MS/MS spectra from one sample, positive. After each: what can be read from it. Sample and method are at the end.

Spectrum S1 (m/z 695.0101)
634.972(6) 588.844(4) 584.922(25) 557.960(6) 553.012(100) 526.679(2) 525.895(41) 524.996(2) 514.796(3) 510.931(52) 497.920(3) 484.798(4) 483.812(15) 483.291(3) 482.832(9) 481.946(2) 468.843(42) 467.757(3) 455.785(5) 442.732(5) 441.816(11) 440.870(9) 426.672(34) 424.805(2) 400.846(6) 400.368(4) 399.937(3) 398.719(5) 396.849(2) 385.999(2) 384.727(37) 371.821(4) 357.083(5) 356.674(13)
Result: Reads as inorganic or metal-containing ion. Estimated probability 0.65. RT 44.8 min.

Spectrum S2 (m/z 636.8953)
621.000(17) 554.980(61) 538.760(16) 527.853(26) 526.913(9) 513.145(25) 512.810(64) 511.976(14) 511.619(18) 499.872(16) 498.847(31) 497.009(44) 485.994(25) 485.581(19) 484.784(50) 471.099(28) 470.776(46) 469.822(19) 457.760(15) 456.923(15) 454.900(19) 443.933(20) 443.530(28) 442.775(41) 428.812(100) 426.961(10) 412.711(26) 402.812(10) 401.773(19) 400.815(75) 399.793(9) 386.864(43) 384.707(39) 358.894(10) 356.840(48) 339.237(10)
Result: Reads as inorganic or metal-containing ion. Estimated probability 0.65. RT 44.8 min.

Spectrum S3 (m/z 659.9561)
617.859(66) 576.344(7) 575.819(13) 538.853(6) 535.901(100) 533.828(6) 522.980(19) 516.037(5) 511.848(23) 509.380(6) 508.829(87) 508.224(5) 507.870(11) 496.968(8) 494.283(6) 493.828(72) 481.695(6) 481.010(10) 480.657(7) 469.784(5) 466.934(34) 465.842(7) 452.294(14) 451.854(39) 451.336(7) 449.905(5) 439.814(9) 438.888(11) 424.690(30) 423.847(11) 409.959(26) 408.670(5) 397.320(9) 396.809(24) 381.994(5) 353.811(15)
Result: Reads as inorganic or metal-containing ion. Estimated probability 0.65. RT 44.8 min.

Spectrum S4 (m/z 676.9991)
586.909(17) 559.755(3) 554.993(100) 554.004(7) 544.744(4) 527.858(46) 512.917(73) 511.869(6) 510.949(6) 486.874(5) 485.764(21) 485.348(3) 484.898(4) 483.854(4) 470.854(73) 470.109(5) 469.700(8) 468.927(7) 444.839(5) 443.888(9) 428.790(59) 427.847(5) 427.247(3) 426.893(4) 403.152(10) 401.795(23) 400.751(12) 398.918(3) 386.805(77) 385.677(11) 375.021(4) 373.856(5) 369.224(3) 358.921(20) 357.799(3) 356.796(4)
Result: Reads as inorganic or metal-containing ion. Estimated probability 0.65. RT 44.8 min.

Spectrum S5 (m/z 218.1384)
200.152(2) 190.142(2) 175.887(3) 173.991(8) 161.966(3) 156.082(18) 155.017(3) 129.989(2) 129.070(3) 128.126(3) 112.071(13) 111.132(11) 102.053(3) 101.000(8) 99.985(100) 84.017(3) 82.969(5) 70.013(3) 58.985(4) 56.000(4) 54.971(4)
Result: Tentative composition C10H20NO4+. A better scan would help confirm this. Much of the strong signal is not assigned to this ion. RT 44.8 min.

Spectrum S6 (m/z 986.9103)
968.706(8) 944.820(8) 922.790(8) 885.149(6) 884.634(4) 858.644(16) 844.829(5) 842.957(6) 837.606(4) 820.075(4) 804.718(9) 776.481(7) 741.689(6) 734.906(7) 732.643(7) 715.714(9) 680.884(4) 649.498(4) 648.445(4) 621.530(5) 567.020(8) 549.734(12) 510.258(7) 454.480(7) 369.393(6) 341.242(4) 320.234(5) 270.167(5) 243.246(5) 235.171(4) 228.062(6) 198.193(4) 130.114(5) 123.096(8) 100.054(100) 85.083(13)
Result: Tentative composition C63H120NO6+. Much of the strong signal is not assigned to this ion. RT 44.8 min.

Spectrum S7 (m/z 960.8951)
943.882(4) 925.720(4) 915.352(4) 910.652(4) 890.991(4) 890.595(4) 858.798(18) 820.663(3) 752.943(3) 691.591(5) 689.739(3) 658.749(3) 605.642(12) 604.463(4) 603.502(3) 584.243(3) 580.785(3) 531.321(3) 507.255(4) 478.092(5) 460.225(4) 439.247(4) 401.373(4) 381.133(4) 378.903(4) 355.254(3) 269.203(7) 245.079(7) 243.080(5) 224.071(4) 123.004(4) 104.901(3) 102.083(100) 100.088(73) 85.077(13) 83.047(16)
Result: Tentative composition C61H118NO6+. Much of the strong signal is not assigned to this ion. RT 44.9 min.

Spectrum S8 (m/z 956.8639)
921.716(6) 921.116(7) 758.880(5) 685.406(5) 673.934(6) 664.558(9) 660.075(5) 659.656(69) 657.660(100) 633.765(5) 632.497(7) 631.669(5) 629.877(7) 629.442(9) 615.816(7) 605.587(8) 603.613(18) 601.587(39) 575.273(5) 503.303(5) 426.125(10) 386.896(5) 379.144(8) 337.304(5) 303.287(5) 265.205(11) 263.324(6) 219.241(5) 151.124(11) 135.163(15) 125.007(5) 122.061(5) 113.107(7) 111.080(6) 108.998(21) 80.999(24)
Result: Tentative composition C61H114NO6+. RT 44.9 min.

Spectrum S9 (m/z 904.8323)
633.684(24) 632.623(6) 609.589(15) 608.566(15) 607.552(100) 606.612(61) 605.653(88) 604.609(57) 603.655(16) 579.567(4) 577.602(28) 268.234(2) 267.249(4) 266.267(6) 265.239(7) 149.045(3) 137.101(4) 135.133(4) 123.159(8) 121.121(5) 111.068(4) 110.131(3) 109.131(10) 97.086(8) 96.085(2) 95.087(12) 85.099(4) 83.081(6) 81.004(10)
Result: Tentative composition C57H110NO6+. RT 44.9 min.

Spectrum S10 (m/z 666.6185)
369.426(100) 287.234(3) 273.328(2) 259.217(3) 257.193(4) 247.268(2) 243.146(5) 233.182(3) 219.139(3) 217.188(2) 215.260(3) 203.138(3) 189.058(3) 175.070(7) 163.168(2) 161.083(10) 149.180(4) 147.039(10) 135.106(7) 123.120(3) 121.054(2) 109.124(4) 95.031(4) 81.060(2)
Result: The ion is C45H80NO2+. A better scan would help confirm this. Much of the strong signal is not assigned to this ion. RT 44.9 min.

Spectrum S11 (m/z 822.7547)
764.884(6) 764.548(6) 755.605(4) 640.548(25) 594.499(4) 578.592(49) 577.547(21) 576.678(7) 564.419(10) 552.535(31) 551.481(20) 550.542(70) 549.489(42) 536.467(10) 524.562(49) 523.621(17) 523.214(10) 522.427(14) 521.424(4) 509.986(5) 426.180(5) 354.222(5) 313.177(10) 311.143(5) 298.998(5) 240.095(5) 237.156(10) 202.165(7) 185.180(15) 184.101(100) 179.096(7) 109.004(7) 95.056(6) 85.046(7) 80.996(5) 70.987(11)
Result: Tentative composition C51H100NO6+. RT 44.9 min.

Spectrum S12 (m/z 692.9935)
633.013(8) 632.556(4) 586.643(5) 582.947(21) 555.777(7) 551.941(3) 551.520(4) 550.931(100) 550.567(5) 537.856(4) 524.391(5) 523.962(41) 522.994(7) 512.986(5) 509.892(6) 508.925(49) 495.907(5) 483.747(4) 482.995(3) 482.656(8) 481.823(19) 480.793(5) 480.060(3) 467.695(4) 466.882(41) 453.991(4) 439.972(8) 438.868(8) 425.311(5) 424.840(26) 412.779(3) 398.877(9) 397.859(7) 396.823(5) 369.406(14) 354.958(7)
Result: Reads as inorganic or metal-containing ion. Estimated probability 0.65. RT 44.9 min.

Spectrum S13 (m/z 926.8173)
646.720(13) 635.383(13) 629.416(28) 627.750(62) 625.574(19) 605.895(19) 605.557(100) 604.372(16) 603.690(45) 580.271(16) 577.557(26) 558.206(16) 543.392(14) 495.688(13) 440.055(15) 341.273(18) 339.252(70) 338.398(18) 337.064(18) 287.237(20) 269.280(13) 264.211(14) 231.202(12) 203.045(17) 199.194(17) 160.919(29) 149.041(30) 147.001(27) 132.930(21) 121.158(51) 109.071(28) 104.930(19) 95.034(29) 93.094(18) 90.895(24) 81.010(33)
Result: Tentative composition C59H108NO6+. RT 45.0 min.

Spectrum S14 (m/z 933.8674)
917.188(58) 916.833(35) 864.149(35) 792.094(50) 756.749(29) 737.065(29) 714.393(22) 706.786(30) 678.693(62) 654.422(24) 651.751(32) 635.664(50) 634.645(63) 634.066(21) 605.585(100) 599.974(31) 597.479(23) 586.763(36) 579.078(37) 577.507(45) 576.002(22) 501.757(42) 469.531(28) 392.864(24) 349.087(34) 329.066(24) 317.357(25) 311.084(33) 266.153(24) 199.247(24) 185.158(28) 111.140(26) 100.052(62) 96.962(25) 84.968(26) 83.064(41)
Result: Tentative composition C59H114NO6+. What was isolated is the M+1 isotope of that ion. RT 45.0 min.

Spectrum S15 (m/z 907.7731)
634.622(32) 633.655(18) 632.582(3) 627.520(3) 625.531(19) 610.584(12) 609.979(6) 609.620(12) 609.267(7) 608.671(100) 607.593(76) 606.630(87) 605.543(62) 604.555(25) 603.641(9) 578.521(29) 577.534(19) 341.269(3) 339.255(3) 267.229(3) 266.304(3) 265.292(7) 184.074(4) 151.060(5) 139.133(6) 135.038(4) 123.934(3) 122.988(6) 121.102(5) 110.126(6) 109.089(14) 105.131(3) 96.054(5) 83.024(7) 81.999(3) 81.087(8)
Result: Tentative composition C59H103O6+. Another ion of the same compound would help confirm this. RT 45.0 min.

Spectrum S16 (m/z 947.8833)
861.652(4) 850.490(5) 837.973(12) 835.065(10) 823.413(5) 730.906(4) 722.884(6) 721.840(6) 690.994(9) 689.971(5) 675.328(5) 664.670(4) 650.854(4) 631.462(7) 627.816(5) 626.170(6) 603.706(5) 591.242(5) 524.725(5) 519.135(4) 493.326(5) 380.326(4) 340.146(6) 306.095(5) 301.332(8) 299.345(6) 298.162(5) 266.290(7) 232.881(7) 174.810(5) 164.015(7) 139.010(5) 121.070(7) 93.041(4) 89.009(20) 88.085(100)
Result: Tentative composition C60H116NO6+. What was isolated is the M+1 isotope of that ion. RT 45.0 min.

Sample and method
Sample origin: Homo sapiens
Instrument: Orbitrap Eclipse
Method: MS/MS in quadrupole linear ion trap
Material: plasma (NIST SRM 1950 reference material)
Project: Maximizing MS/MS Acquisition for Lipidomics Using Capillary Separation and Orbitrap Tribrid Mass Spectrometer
Keywords: lipidomics, nanoLC, tribrid instrument
MassIVE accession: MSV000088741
